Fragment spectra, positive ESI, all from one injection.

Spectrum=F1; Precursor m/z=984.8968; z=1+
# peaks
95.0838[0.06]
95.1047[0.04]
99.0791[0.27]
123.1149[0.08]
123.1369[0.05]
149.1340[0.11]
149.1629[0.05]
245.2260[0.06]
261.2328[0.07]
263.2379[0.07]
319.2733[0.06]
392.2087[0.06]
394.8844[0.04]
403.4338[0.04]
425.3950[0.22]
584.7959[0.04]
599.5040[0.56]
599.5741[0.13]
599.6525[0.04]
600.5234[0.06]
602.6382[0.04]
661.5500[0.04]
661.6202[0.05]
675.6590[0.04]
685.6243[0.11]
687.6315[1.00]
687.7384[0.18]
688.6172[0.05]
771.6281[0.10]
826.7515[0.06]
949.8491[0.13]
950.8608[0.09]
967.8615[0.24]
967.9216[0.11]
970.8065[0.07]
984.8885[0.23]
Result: Composition C63H118NO6+; not identified further. RT 11.8 min.

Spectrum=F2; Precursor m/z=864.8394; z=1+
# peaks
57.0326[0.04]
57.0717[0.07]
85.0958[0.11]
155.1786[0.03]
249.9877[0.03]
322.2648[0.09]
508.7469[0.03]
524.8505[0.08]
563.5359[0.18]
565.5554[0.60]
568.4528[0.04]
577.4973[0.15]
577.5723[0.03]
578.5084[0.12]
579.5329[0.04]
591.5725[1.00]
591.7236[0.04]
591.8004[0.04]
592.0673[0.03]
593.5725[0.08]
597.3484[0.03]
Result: Composition C55H110NO5+; not identified further. RT 11.8 min.

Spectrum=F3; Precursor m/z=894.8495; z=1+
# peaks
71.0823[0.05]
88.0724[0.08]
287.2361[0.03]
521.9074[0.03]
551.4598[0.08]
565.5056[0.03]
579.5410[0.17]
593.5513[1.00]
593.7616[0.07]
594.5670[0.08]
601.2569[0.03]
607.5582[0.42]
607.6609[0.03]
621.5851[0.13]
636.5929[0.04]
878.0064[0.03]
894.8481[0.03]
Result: Composition C56H112NO6+; not identified further. RT 11.8 min.

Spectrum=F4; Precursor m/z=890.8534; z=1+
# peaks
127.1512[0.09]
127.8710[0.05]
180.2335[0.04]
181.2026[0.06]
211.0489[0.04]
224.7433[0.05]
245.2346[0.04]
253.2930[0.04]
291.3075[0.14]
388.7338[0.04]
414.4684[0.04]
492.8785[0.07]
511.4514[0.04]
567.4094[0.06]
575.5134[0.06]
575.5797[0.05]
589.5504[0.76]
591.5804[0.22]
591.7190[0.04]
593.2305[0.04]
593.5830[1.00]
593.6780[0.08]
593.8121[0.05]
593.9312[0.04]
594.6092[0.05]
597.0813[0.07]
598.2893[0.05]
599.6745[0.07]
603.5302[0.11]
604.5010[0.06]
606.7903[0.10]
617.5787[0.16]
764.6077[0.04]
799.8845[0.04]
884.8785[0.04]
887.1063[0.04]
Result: Ion formula probably C57H112NO5+. RT 11.8 min.

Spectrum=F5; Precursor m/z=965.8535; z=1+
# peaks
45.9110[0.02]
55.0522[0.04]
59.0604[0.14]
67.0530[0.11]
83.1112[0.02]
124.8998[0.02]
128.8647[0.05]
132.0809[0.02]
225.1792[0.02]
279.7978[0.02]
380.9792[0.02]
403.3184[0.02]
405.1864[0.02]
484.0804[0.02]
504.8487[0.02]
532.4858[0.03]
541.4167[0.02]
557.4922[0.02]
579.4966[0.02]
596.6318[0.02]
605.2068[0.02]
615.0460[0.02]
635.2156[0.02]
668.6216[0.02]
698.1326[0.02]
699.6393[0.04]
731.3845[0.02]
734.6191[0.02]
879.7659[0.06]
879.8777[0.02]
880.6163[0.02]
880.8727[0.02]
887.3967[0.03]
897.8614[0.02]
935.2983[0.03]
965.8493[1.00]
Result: Composition C61H114NaO6+; not identified further. This ion alone may not settle the call. RT 11.9 min.

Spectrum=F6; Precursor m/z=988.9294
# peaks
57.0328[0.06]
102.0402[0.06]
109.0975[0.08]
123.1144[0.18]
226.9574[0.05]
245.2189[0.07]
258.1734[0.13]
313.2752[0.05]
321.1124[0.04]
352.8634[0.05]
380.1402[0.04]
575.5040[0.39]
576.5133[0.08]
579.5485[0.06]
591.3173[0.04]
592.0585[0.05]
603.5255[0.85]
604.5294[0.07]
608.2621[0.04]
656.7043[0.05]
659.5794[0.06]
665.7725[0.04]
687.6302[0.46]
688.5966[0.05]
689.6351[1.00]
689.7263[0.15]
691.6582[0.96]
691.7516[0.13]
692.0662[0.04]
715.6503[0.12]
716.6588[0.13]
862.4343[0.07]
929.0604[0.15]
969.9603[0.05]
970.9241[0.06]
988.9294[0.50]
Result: Composition C63H122NO6+; not identified further. This scan alone may not settle the call. RT 12.0 min.

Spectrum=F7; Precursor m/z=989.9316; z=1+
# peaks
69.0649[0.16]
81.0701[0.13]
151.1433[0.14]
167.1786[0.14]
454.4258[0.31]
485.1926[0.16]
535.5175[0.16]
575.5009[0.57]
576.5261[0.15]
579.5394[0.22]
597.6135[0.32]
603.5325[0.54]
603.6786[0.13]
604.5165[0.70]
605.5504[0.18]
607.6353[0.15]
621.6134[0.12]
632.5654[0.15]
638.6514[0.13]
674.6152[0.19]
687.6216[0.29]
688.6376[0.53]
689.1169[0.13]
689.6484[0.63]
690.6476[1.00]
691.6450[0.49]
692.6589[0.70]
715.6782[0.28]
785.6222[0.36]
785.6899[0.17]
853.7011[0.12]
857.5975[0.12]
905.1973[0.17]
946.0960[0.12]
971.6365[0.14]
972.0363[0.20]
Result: Composition C63H122NO6+; not identified further. What was isolated is the M+1 isotope of that ion. RT 12.0 min.

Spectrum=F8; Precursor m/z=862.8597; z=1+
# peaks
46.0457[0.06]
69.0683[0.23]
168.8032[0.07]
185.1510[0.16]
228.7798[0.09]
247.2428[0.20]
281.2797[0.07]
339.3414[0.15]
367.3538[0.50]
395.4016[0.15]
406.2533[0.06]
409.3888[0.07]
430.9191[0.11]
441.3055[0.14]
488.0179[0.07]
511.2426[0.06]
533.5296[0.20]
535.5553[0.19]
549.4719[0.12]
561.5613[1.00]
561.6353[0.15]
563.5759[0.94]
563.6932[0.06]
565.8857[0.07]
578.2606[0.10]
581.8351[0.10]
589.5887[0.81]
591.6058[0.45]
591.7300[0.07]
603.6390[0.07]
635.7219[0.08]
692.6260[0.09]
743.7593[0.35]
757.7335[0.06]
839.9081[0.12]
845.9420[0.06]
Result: Ion formula probably C56H112NO4+. RT 12.1 min.

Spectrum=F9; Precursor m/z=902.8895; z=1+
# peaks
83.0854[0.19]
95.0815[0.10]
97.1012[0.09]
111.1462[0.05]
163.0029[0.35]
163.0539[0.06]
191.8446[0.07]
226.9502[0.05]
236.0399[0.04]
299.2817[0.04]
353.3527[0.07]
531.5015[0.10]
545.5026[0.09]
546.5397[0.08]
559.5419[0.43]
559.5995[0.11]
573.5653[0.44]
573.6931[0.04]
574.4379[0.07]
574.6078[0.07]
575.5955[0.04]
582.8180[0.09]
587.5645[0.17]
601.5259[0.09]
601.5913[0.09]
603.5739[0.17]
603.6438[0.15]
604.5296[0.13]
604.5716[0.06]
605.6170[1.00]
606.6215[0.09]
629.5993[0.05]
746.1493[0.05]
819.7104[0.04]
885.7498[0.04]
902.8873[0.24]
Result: Low-mass fragments fit 97.1012 C7H13+, 83.0854 C6H11+. RT 12.1 min.

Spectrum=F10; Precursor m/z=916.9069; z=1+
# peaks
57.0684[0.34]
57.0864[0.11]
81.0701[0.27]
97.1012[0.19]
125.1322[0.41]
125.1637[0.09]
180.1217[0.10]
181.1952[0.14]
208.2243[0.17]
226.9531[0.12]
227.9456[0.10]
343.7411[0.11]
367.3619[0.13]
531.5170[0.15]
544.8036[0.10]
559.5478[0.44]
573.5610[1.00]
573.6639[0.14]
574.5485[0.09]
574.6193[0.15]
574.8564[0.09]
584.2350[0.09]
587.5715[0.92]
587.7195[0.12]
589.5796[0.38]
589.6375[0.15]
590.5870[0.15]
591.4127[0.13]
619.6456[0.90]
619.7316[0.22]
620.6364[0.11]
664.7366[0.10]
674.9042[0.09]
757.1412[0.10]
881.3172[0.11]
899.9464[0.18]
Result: Low-mass fragments fit 125.1322 C9H17+, 97.1012 C7H13+, 81.0701 C6H9+. RT 12.1 min.

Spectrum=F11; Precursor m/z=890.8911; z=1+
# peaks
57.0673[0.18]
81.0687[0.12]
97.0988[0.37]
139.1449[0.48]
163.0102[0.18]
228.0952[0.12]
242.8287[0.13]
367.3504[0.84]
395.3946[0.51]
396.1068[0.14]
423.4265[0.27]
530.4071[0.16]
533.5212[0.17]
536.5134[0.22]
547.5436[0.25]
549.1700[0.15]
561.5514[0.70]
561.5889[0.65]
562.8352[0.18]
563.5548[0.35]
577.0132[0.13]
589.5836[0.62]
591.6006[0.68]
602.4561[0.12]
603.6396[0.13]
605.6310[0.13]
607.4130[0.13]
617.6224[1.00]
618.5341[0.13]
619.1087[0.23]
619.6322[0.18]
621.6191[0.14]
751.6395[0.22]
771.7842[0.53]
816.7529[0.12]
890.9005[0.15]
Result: Ion formula probably C58H116NO4+. RT 12.1 min.

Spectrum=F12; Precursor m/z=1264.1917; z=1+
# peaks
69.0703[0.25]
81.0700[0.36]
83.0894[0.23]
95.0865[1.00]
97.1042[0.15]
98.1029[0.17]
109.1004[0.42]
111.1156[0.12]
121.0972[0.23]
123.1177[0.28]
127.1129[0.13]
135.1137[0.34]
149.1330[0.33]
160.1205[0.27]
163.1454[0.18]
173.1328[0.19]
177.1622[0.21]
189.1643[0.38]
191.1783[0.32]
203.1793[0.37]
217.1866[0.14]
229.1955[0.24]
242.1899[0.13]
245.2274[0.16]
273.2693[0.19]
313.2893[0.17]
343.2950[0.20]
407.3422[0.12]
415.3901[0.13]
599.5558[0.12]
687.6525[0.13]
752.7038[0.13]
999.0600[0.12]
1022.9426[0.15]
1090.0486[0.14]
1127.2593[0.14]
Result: Low-mass fragments fit 121.0972 C4H13N2O2+, 109.1004 C8H13+, 81.0700 C6H9+, 69.0703 C5H9+. RT 12.2 min.

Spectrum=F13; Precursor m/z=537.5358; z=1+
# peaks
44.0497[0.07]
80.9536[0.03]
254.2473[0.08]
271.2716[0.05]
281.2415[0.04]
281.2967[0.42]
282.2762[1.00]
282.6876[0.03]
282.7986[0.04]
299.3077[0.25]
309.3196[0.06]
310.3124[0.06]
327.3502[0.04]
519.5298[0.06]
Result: Ion formula probably C34H69N2O2+. This spectrum alone may not be enough to confirm it. Much of the strong signal is not assigned to this ion. RT 12.2 min.

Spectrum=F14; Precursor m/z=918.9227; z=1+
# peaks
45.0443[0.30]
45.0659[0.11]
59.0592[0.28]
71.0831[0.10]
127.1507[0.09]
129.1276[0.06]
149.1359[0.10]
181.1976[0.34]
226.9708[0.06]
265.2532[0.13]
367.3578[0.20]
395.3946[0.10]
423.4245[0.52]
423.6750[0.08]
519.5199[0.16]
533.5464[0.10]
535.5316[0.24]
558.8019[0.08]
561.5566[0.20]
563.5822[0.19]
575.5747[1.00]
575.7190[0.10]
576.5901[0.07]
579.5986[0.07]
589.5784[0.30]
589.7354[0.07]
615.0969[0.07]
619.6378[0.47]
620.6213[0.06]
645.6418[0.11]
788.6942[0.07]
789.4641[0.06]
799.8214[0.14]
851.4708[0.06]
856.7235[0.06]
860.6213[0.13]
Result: Ion formula probably C60H120NO4+. RT 12.2 min.

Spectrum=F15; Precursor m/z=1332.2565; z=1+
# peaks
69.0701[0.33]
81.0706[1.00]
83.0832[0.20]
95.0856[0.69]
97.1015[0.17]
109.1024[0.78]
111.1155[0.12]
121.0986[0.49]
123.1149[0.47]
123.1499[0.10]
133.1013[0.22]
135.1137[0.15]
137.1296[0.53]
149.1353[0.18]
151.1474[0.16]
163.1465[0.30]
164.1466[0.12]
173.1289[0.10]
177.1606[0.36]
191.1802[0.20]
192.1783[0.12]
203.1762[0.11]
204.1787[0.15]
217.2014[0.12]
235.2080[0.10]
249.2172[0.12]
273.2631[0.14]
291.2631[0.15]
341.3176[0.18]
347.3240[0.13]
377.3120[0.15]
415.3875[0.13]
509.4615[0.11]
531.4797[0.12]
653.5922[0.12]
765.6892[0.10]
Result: Low-mass fragments fit 151.1474 C11H19+, 133.1013 C10H13+, 97.1015 C7H13+, 95.0856 C7H11+, 69.0701 C5H9+. RT 12.2 min.

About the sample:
Source: Canis lupus familiaris
Material: ileum contents (pooled)
Method: LC-QTOF CSH column, positive mode, MS/MS
Project: Metabolomics Workbench ST000328 - GNPS - Primary metabolites at different points along dog gastrointestinal tract (CSH chromatography)
Accession: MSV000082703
